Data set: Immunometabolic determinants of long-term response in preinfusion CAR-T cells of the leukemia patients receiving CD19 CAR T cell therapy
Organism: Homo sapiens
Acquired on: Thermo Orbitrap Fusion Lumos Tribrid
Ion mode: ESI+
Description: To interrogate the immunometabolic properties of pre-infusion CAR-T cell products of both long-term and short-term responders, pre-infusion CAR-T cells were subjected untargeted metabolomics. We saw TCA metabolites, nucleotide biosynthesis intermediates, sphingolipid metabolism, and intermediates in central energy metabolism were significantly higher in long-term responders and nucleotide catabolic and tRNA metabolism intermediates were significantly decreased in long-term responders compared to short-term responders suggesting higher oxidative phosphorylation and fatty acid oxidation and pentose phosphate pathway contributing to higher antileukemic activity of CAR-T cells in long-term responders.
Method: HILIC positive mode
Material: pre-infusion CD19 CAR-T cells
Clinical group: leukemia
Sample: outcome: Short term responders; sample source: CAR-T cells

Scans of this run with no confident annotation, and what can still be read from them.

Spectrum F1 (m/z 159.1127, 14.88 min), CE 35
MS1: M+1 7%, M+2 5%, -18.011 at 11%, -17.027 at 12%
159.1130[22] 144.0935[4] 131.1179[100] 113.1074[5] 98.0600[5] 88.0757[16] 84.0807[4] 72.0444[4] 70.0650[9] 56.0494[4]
Precursor loses CO to 131.1179. [M+H]+ of C7H14N2O2, probably 4-(2-hydroxyethyl)piperazine-1-carbaldehyde, O=CN1CCN(CCO)CC1. Class: Diazinanes. (p = 0.73).
Structure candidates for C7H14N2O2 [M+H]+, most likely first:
  4-(2-hydroxyethyl)piperazine-1-carbaldehyde, O=CN1CCN(CCO)CC1: 73%
  1-(2-hydroxyethyl)-3-methylpiperazin-2-one, CC1NCCN(CCO)C1=O: 3%
  other: 24%

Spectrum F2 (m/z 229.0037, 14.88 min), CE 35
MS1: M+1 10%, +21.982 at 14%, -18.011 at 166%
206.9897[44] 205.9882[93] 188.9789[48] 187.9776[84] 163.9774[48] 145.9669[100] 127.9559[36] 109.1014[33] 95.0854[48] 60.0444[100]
Likely inorganic or metal-containing ion. This scan alone may not settle the call. (p = 0.78)

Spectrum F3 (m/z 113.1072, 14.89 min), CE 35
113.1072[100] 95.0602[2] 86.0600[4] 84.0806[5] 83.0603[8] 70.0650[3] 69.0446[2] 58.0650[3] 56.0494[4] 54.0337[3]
Precursor loses C3H9N to 54.0337. [M+H]+ of C6H12N2; a weak lead is 1,4-Diazabicyclo[2.2.2]octane, C1CN2CCN1CC2 or something close to it. (p = 0.55) The spectrum may be mixed.
Structure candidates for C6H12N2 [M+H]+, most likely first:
  1,4-Diazabicyclo[2.2.2]octane, C1CN2CCN1CC2: 40%
  other: 60%

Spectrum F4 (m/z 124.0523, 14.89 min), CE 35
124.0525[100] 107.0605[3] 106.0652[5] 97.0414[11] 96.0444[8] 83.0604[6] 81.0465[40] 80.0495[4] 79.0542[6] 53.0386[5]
Precursor loses HNCO to 81.0465. Low-mass fragments fit 96.0444 C5H6NO+, 79.0542 C6H7+, 53.0386 C4H5+. The spectrum may be mixed.

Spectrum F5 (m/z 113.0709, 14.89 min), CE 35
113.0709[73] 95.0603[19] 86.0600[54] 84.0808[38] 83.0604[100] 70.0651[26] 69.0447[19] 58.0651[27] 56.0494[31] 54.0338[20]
Precursor loses HCN to 86.0600, CH2O to 83.0604. Likely formula C5H8N2O ([M+H]+, ion C5H9N2O+). (p = 0.84) The spectrum may be mixed.

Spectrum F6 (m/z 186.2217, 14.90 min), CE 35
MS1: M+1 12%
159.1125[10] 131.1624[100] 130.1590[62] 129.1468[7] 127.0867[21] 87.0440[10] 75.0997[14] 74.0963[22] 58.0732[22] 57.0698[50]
Precursor loses C4H8 to 130.1590. The ion is C12H28N+. Some main peaks are unassigned, so the spectrum may be mixed.

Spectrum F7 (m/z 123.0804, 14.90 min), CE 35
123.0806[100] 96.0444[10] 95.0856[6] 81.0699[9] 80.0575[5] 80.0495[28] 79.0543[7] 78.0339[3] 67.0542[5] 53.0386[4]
Precursor loses C2H2O to 81.0699. Likely formula C8H10O ([M+H]+, ion C8H11O+). The spectrum may be mixed.

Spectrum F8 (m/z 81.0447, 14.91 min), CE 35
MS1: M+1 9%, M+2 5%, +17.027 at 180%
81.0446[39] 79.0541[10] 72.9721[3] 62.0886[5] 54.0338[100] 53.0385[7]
Precursor loses HCN to 54.0338. Likely formula C4H4N2 ([M+H]+, ion C4H5N2+). This scan alone may not settle the call. (p = 0.85).
Structure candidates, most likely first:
  Pyrimidine, c1cncnc1 as [M+H]+: 31%
  1H-imidazol-5-ylmethanol, OCc1cnc[nH]1 as [M+H-H2O]+: 6%
  Pyrazine, c1cnccn1 as [M+H]+: 3%
  other: 60%

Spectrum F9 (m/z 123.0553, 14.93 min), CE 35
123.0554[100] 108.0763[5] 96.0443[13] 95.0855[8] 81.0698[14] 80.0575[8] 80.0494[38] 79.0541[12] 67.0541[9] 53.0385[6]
Precursor loses HCN to 96.0443, HNCO to 80.0494. [M+H]+ of C6H6N2O; best candidate, uncertain: Nicotinamide, NC(=O)c1cccnc1. (p = 0.51) The spectrum may be mixed.
Structure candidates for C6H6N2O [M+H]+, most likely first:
  Nicotinamide, NC(=O)c1cccnc1: 51%
  other: 49%

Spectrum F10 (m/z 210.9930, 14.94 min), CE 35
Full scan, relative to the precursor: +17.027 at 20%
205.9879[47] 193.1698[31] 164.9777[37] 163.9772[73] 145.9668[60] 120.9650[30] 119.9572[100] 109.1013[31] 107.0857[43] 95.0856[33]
Likely inorganic or metal-containing ion. This scan alone may not settle the call. (p = 0.78)

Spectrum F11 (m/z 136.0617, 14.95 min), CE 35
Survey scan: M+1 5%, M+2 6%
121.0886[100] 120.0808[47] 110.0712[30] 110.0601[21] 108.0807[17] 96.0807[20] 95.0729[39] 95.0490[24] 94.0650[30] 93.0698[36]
The ion is C5H6N5+. This scan alone may not settle the call. Some main peaks are unassigned, so the spectrum may be mixed.

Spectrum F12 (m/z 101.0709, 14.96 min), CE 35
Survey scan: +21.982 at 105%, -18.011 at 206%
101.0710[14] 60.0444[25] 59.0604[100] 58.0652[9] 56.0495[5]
Precursor loses C2H2O to 59.0604. Likely formula C4H8N2O ([M+H]+, ion C4H9N2O+). Class: Carboxylic acids and derivatives. (p = 0.82).
Structure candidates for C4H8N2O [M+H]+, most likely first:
  N-(1-aminoethylidene)acetamide, CC(=O)N=C(C)N: 12%
  N-(methyliminomethyl)acetamide, CN=CNC(C)=O: 5%
  other: 83%

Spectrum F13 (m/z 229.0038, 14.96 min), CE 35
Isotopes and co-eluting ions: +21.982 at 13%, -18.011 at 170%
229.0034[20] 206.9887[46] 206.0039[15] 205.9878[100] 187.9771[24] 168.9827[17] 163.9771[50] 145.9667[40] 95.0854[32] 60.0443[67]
Likely inorganic or metal-containing ion. (p = 0.80)

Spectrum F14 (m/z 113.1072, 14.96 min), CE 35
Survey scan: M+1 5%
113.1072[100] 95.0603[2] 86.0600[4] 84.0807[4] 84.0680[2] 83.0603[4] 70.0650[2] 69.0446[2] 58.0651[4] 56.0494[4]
The ion is C6H13N2+. (p = 1.00)

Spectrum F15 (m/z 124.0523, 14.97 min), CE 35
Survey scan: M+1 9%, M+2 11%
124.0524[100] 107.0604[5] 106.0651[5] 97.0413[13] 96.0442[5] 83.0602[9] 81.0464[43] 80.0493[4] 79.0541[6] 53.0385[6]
Precursor loses HCN to 97.0413, HNCO to 81.0464. Low-mass fragments fit 96.0442 C5H6NO+, 79.0541 C6H7+, 53.0385 C4H5+.

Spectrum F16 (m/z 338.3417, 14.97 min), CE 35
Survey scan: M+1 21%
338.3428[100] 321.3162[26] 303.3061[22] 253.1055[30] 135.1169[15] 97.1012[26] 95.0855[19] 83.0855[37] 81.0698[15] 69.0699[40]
Precursor loses NH3 to 321.3162. Likely the lipid FA 22:1 amide (C22H43NO, [M+H]+). (p = 0.81)

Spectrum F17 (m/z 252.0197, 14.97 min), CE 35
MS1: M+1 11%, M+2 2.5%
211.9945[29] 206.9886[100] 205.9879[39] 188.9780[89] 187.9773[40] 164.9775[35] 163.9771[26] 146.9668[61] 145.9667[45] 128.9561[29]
Likely inorganic or metal-containing ion. (p = 0.80)

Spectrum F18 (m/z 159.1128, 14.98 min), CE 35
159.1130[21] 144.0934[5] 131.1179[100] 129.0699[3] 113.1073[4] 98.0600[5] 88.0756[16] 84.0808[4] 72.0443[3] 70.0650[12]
Precursor loses CO to 131.1179. [M+H]+ of C7H14N2O2, probably 4-(2-hydroxyethyl)piperazine-1-carbaldehyde, O=CN1CCN(CCO)CC1. Class: Diazinanes. (p = 0.73).
Structure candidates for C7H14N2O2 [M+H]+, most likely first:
  4-(2-hydroxyethyl)piperazine-1-carbaldehyde, O=CN1CCN(CCO)CC1: 73%
  1-(2-hydroxyethyl)-3-methylpiperazin-2-one, CC1NCCN(CCO)C1=O: 3%
  other: 24%

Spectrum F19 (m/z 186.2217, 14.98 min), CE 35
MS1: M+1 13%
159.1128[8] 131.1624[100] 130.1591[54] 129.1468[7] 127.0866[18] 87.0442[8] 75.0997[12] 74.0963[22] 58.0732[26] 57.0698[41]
Precursor loses C4H8 to 130.1591. The ion is C12H28N+. Some main peaks are unassigned, so the spectrum may be mixed.

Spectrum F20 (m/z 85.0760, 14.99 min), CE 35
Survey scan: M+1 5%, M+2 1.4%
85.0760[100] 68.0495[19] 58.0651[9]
Precursor loses NH3 to 68.0495, HCN to 58.0651. Likely formula C4H8N2 ([M+H]+, ion C4H9N2+). (p = 0.70).
Structure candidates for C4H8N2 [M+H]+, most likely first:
  4-aminobutanenitrile, N#CCCCN: 12%
  3,4-dihydro-2H-pyrrol-5-amine, NC1=NCCC1: 4%
  other: 84%

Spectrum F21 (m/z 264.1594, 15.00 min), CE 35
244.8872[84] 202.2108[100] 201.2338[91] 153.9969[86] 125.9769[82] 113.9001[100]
The ion is C15H22NO3+. This scan alone may not settle the call. Some main peaks are unassigned, so the spectrum may be mixed.
